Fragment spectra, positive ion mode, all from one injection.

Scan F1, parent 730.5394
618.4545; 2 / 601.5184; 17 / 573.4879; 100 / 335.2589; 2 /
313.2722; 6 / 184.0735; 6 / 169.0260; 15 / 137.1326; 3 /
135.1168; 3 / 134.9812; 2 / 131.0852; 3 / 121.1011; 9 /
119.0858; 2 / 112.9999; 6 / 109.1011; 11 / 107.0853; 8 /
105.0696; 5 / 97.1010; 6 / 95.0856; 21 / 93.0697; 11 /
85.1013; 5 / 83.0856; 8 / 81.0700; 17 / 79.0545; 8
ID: Ion formula probably C40H77NO8P+. RT 7.0 min.
Peak assignments: 601.5184 C39H69O4+ loss of CH8NO4P | 573.4879 C37H65O4+ loss of C3H12NO4P | 184.0735 C5H15NO4P+ | 169.0260 C4H10O5P+ | 121.1011 C9H13+ | 112.9999 CH6O4P+ | 109.1011 C8H13+ | 107.0853 C8H11+ | 105.0696 C8H9+ | 97.1010 C7H13+ | 95.0856 C7H11+ | 93.0697 C7H9+ | 85.1013 C6H13+ | 83.0856 C6H11+ | 81.0700 C6H9+ | 79.0545 C6H7+

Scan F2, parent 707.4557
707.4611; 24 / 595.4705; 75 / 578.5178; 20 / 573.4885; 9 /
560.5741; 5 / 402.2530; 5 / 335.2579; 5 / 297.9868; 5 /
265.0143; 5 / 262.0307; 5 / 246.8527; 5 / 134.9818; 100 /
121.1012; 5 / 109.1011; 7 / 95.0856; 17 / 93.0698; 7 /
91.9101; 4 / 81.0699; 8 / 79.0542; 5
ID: Fragments with one fitting formula: 109.1011 C8H13+, 95.0856 C7H11+, 93.0698 C7H9+, 81.0699 C6H9+, 79.0542 C6H7+. No formula scored well. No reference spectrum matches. RT 6.6 min.

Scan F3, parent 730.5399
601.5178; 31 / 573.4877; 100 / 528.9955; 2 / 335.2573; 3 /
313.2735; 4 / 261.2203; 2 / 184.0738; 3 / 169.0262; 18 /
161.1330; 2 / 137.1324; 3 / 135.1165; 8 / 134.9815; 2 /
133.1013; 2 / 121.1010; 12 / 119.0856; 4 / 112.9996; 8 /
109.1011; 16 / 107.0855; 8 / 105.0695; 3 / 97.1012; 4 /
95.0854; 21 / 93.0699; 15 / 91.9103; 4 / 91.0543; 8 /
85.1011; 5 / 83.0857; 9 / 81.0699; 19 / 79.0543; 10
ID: Ion formula probably C40H77NO8P+. RT 6.6 min.
Peak assignments: 601.5178 C39H69O4+ loss of CH8NO4P | 573.4877 C37H65O4+ loss of C3H12NO4P | 313.2735 C19H37O3+ | 169.0262 C4H10O5P+ | 135.1165 C10H15+ | 121.1010 C9H13+ | 119.0856 C9H11+ | 112.9996 CH6O4P+ | 109.1011 C8H13+ | 107.0855 C8H11+ | 95.0854 C7H11+ | 93.0699 C7H9+ | 91.0543 C7H7+ | 85.1011 C6H13+ | 83.0857 C6H11+ | 81.0699 C6H9+ | 79.0543 C6H7+

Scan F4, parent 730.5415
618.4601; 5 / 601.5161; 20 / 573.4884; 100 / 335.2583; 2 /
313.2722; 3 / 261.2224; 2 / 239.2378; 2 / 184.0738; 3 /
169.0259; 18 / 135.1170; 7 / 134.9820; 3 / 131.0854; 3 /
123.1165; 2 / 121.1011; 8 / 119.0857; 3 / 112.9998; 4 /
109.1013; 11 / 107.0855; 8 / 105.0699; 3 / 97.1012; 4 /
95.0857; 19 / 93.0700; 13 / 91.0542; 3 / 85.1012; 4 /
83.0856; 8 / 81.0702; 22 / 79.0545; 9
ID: Ion formula probably C40H77NO8P+. RT 7.0 min.
Peak assignments: 573.4884 C37H65O4+ loss of C3H12NO4P | 169.0259 C4H10O5P+ | 135.1170 C10H15+ | 121.1011 C9H13+ | 109.1013 C8H13+ | 107.0855 C8H11+ | 95.0857 C7H11+ | 93.0700 C7H9+ | 83.0856 C6H11+ | 81.0702 C6H9+ | 79.0545 C6H7+

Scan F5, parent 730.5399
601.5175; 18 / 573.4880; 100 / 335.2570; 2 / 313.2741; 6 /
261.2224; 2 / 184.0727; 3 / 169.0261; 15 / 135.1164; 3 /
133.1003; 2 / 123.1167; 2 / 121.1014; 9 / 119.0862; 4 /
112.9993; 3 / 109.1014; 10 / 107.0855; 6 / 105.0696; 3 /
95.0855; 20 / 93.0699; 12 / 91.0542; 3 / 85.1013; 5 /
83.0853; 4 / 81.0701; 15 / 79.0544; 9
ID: Likely formula C40H73O8P ([M+NH4]+, ion C40H77NO8P+). Likely class: Glycerophospholipids. RT 6.9 min.
Chance of each structure for C40H73O8P [M+NH4]+: CCC=CCC=CCC=CCCCCCCCCCC(=O)OC(COC(=O)CCCCCCCCCCCCCCC)COP(=O)(O)OC 0.10 | CCC=CCC=CCC=CCCCCCCCC(=O)OC(COC(=O)CCCCCCCCCCCCCCC)COP(=O)(O)OCCC (in silico) 0.05 | CCC=CCC=CCC=CCCCCCCCC(=O)OC(COC(=O)CCCCCCCCCCCCCCCCC)COP(=O)(O)OC 0.04 | not listed 0.81
Peak assignments: 601.5175 C39H69O4+ loss of CH8NO4P | 573.4880 C37H65O4+ loss of C3H12NO4P | 313.2741 C19H37O3+ | 169.0261 C4H10O5P+ | 121.1014 C9H13+ | 109.1014 C8H13+ | 107.0855 C8H11+ | 95.0855 C7H11+ | 93.0699 C7H9+ | 85.1013 C6H13+ | 83.0853 C6H11+ | 81.0701 C6H9+ | 79.0544 C6H7+

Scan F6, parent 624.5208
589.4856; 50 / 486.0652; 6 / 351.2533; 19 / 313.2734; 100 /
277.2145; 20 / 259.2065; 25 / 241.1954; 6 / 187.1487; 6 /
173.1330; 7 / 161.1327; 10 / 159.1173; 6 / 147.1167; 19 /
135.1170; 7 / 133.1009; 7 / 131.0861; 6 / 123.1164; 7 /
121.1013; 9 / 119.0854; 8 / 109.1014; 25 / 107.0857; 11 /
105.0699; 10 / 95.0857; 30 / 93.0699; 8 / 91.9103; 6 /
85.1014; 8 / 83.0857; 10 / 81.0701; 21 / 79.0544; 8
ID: Ion formula probably C37H70NO6+. RT 6.6 min.
Peak assignments: 589.4856 C37H65O5+ loss of H2O + NH3 | 351.2533 C21H35O4+ | 313.2734 C19H37O3+ | 259.2065 C18H27O+ | 241.1954 C18H25+ | 187.1487 C14H19+ | 173.1330 C13H17+ | 161.1327 C12H17+ | 159.1173 C12H15+ | 147.1167 C11H15+ | 135.1170 C10H15+ | 133.1009 C10H13+ | 131.0861 C10H11+ | 123.1164 C9H15+ | 121.1013 C9H13+ | 119.0854 C9H11+ | 109.1014 C8H13+ | 107.0857 C8H11+ | 105.0699 C8H9+ | 95.0857 C7H11+ | 93.0699 C7H9+ | 85.1014 C6H13+ | 83.0857 C6H11+ | 81.0701 C6H9+ | 79.0544 C6H7+

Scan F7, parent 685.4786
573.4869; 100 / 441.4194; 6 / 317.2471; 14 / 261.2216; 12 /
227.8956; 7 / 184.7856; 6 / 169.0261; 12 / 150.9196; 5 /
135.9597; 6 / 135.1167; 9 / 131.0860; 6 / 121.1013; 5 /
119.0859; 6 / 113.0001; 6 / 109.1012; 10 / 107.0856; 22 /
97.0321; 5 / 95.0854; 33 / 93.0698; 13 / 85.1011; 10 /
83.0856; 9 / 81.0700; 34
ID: Tentatively CCC=CCC=CCC=CCCCCCCCC(=O)OC(COC(=O)CCCCCCCCCCCCCCC)COP(=O)(O)OC or a related isomer (C38H69O8P, [M+H]+). Likely class: Glycerophospholipids. RT 6.6 min.
Chance of each structure for C38H69O8P [M+H]+: CCC=CCC=CCC=CCCCCCCCC(=O)OC(COC(=O)CCCCCCCCCCCCCCC)COP(=O)(O)OC 0.54 | CCC=CCC=CCC=CCCCCCCCC(=O)OCC(COP(=O)(O)OC)OC(=O)CCCCCCCCCCCCCCC (in silico) 0.05 | not listed 0.41
Peak assignments: 573.4869 C37H65O4+ loss of CH5O4P | 317.2471 C21H33O2+ | 261.2216 C18H29O+ | 169.0261 C4H10O5P+ | 135.1167 C10H15+ | 131.0860 C10H11+ | 121.1013 C9H13+ | 119.0859 C9H11+ | 113.0001 CH6O4P+ | 109.1012 C8H13+ | 107.0856 C8H11+ | 95.0854 C7H11+ | 93.0698 C7H9+ | 85.1011 C6H13+ | 83.0856 C6H11+ | 81.0700 C6H9+

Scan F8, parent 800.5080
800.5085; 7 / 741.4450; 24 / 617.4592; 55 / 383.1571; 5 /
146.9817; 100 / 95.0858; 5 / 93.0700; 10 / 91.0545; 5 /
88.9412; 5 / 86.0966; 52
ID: Fragments with one fitting formula: 95.0858 C7H11+, 93.0700 C7H9+, 91.0545 C7H7+, 86.0966 C5H12N+. No formula scored well. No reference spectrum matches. RT 7.1 min.

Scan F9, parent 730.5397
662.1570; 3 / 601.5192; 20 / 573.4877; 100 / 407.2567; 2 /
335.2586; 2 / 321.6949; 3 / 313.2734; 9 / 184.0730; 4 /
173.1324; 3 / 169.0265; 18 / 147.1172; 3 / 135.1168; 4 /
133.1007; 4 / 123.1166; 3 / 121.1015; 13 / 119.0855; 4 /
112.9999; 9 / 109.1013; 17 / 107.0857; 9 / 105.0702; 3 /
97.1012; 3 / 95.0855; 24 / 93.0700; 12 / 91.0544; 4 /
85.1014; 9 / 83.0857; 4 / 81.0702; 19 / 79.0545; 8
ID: Likely formula C40H73O8P ([M+NH4]+, ion C40H77NO8P+). Likely class: Glycerophospholipids. RT 7.1 min.
Chance of each structure for C40H73O8P [M+NH4]+: CCC=CCC=CCC=CCCCCCCCCCC(=O)OC(COC(=O)CCCCCCCCCCCCCCC)COP(=O)(O)OC 0.10 | CCC=CCC=CCC=CCCCCCCCC(=O)OC(COC(=O)CCCCCCCCCCCCCCC)COP(=O)(O)OCCC (in silico) 0.05 | CCC=CCC=CCC=CCCCCCCCC(=O)OC(COC(=O)CCCCCCCCCCCCCCCCC)COP(=O)(O)OC 0.04 | not listed 0.81
Peak assignments: 601.5192 C39H69O4+ loss of CH8NO4P | 573.4877 C37H65O4+ loss of C3H12NO4P | 313.2734 C19H37O3+ | 169.0265 C4H10O5P+ | 135.1168 C10H15+ | 121.1015 C9H13+ | 119.0855 C9H11+ | 112.9999 CH6O4P+ | 109.1013 C8H13+ | 107.0857 C8H11+ | 95.0855 C7H11+ | 93.0700 C7H9+ | 85.1014 C6H13+ | 81.0702 C6H9+ | 79.0545 C6H7+

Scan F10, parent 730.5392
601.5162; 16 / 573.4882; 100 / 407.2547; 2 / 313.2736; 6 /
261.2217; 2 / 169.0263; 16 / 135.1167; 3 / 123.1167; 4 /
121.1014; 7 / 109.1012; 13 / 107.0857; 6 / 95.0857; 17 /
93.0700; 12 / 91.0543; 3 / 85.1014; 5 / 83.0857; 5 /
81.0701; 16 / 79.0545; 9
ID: Likely formula C40H73O8P ([M+NH4]+, ion C40H77NO8P+). Likely class: Glycerophospholipids. RT 7.0 min.
Chance of each structure for C40H73O8P [M+NH4]+: CCC=CCC=CCC=CCCCCCCCCCC(=O)OC(COC(=O)CCCCCCCCCCCCCCC)COP(=O)(O)OC 0.10 | CCC=CCC=CCC=CCCCCCCCC(=O)OC(COC(=O)CCCCCCCCCCCCCCC)COP(=O)(O)OCCC (in silico) 0.05 | CCC=CCC=CCC=CCCCCCCCC(=O)OC(COC(=O)CCCCCCCCCCCCCCCCC)COP(=O)(O)OC 0.04 | not listed 0.81
Peak assignments: 573.4882 C37H65O4+ loss of C3H12NO4P | 313.2736 C19H37O3+ | 169.0263 C4H10O5P+ | 123.1167 C9H15+ | 121.1014 C9H13+ | 109.1012 C8H13+ | 107.0857 C8H11+ | 95.0857 C7H11+ | 93.0700 C7H9+ | 85.1014 C6H13+ | 83.0857 C6H11+ | 81.0701 C6H9+ | 79.0545 C6H7+

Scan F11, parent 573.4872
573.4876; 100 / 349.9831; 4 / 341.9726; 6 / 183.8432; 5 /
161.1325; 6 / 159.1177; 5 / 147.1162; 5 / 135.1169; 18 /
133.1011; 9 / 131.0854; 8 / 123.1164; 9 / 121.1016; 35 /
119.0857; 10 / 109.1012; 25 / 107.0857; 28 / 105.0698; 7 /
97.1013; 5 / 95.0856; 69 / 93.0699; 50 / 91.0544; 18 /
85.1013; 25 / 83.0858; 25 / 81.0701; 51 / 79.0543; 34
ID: Candidate ion formulas, none certain: C37H65O4+ (97% of fragment height). Under C37H65O4+: peaks explained: 161.1325 C12H17+, 159.1177 C12H15+, 147.1162 C11H15+, 135.1169 C10H15+, 133.1011 C10H13+, 131.0854 C10H11+, 123.1164 C9H15+, 121.1016 C9H13+, 119.0857 C9H11+, 109.1012 C8H13+, 107.0857 C8H11+, 105.0698 C8H9+, 97.1013 C7H13+, 95.0856 C7H11+, 93.0699 C7H9+, 91.0544 C7H7+, 85.1013 C6H13+, 83.0858 C6H11+, 81.0701 C6H9+, 79.0543 C6H7+. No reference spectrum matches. RT 7.1 min.

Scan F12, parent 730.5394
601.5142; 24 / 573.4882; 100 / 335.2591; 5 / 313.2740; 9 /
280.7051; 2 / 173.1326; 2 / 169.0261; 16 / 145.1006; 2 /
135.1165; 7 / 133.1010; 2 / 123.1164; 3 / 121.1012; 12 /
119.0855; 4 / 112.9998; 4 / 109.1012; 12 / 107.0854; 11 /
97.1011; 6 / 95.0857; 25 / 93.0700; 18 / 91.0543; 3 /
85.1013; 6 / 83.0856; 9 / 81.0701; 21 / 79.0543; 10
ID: Ion formula probably C40H77NO8P+. RT 6.8 min.
Peak assignments: 573.4882 C37H65O4+ loss of C3H12NO4P | 335.2591 C21H35O3+ | 313.2740 C19H37O3+ | 169.0261 C4H10O5P+ | 135.1165 C10H15+ | 121.1012 C9H13+ | 109.1012 C8H13+ | 107.0854 C8H11+ | 97.1011 C7H13+ | 95.0857 C7H11+ | 93.0700 C7H9+ | 85.1013 C6H13+ | 83.0856 C6H11+ | 81.0701 C6H9+ | 79.0543 C6H7+

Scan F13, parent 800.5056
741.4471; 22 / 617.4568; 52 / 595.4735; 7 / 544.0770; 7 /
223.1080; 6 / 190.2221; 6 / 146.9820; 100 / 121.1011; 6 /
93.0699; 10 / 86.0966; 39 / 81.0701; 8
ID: Fragments with one fitting formula: 121.1011 C9H13+, 93.0699 C7H9+, 86.0966 C5H12N+, 81.0701 C6H9+. No formula scored well. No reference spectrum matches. RT 7.1 min.

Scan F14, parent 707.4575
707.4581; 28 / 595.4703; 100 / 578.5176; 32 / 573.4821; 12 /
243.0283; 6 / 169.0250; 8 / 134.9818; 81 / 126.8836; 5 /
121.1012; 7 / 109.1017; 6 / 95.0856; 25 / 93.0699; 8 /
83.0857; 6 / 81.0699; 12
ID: Fragments with one fitting formula: 121.1012 C9H13+, 109.1017 C8H13+, 95.0856 C7H11+, 93.0699 C7H9+, 83.0857 C6H11+, 81.0699 C6H9+. No formula scored well. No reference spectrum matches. RT 6.5 min.

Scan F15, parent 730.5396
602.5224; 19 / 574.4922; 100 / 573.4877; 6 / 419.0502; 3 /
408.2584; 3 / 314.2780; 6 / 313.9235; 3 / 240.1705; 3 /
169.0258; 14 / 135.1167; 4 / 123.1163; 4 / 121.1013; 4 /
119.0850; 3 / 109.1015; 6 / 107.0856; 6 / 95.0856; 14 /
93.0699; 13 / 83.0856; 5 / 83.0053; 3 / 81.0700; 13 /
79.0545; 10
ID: Ion formula C40H77NO8P+; adduct and structure open. A better scan would help confirm this. RT 7.0 min.

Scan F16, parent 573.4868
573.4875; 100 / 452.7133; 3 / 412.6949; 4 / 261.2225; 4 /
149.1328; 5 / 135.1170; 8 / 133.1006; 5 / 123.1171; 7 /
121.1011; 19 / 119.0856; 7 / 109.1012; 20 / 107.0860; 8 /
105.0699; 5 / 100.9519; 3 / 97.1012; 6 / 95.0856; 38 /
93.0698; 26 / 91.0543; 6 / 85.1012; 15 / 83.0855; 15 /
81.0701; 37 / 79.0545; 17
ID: Candidate ion formulas, none certain: C37H65O4+ (94% of fragment height). Under C37H65O4+: main product ions: 261.2225 C18H29O+, 149.1328 C11H17+, 135.1170 C10H15+, 133.1006 C10H13+, 123.1171 C9H15+, 121.1011 C9H13+, 119.0856 C9H11+, 109.1012 C8H13+, 107.0860 C8H11+, 105.0699 C8H9+, 97.1012 C7H13+, 95.0856 C7H11+, 93.0698 C7H9+, 91.0543 C7H7+, 85.1012 C6H13+, 83.0855 C6H11+, 81.0701 C6H9+, 79.0545 C6H7+. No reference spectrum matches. RT 6.4 min.

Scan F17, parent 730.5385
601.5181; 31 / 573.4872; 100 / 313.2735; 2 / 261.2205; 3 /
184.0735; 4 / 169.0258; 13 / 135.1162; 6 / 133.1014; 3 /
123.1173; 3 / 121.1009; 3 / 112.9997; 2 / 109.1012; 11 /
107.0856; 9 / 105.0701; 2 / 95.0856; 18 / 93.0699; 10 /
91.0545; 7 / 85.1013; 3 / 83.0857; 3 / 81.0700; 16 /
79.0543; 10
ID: Likely formula C40H73O8P ([M+NH4]+, ion C40H77NO8P+). Likely class: Glycerophospholipids. RT 6.4 min.
Chance of each structure for C40H73O8P [M+NH4]+: CCC=CCC=CCC=CCCCCCCCCCC(=O)OC(COC(=O)CCCCCCCCCCCCCCC)COP(=O)(O)OC 0.10 | CCC=CCC=CCC=CCCCCCCCC(=O)OC(COC(=O)CCCCCCCCCCCCCCC)COP(=O)(O)OCCC (in silico) 0.05 | CCC=CCC=CCC=CCCCCCCCC(=O)OC(COC(=O)CCCCCCCCCCCCCCCCC)COP(=O)(O)OC 0.04 | not listed 0.81
Peak assignments: 601.5181 C39H69O4+ loss of CH8NO4P | 573.4872 C37H65O4+ loss of C3H12NO4P | 169.0258 C4H10O5P+ | 135.1162 C10H15+ | 109.1012 C8H13+ | 107.0856 C8H11+ | 95.0856 C7H11+ | 93.0699 C7H9+ | 91.0545 C7H7+ | 81.0700 C6H9+ | 79.0543 C6H7+

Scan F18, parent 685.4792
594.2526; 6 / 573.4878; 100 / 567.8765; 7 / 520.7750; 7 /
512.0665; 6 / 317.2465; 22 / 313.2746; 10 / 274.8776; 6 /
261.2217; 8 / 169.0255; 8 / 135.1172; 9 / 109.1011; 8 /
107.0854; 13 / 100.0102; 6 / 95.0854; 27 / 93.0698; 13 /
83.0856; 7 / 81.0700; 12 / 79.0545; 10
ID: Tentatively CCC=CCC=CCC=CCCCCCCCC(=O)OC(COC(=O)CCCCCCCCCCCCCCC)COP(=O)(O)OC or a related isomer (C38H69O8P, [M+H]+). Likely class: Glycerophospholipids. RT 6.5 min.
Chance of each structure for C38H69O8P [M+H]+: CCC=CCC=CCC=CCCCCCCCC(=O)OC(COC(=O)CCCCCCCCCCCCCCC)COP(=O)(O)OC 0.54 | CCC=CCC=CCC=CCCCCCCCC(=O)OCC(COP(=O)(O)OC)OC(=O)CCCCCCCCCCCCCCC (in silico) 0.05 | not listed 0.41
Peak assignments: 573.4878 C37H65O4+ loss of CH5O4P | 317.2465 C21H33O2+ | 313.2746 C19H37O3+ | 261.2217 C18H29O+ | 169.0255 C4H10O5P+ | 135.1172 C10H15+ | 109.1011 C8H13+ | 107.0854 C8H11+ | 95.0854 C7H11+ | 93.0698 C7H9+ | 83.0856 C6H11+ | 81.0700 C6H9+ | 79.0545 C6H7+

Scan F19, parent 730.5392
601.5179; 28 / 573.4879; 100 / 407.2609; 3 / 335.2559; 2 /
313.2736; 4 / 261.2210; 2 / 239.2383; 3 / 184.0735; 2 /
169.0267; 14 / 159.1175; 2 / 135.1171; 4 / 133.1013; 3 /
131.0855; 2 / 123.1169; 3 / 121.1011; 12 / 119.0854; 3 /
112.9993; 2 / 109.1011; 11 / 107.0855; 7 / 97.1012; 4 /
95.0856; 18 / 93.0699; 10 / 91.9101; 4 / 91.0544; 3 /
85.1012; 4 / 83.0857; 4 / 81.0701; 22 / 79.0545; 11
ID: Likely formula C40H73O8P ([M+NH4]+, ion C40H77NO8P+). Likely class: Glycerophospholipids. RT 6.7 min.
Chance of each structure for C40H73O8P [M+NH4]+: CCC=CCC=CCC=CCCCCCCCCCC(=O)OC(COC(=O)CCCCCCCCCCCCCCC)COP(=O)(O)OC 0.10 | CCC=CCC=CCC=CCCCCCCCC(=O)OC(COC(=O)CCCCCCCCCCCCCCC)COP(=O)(O)OCCC (in silico) 0.05 | CCC=CCC=CCC=CCCCCCCCC(=O)OC(COC(=O)CCCCCCCCCCCCCCCCC)COP(=O)(O)OC 0.04 | not listed 0.81
Peak assignments: 601.5179 C39H69O4+ loss of CH8NO4P | 573.4879 C37H65O4+ loss of C3H12NO4P | 313.2736 C19H37O3+ | 169.0267 C4H10O5P+ | 135.1171 C10H15+ | 121.1011 C9H13+ | 109.1011 C8H13+ | 107.0855 C8H11+ | 95.0856 C7H11+ | 93.0699 C7H9+ | 85.1012 C6H13+ | 83.0857 C6H11+ | 81.0701 C6H9+ | 79.0545 C6H7+

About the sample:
Source: Cucumis melo
Instrument: Q Exactive
Time: 5 days
Material: root, middle section
Dataset: bacterized roots
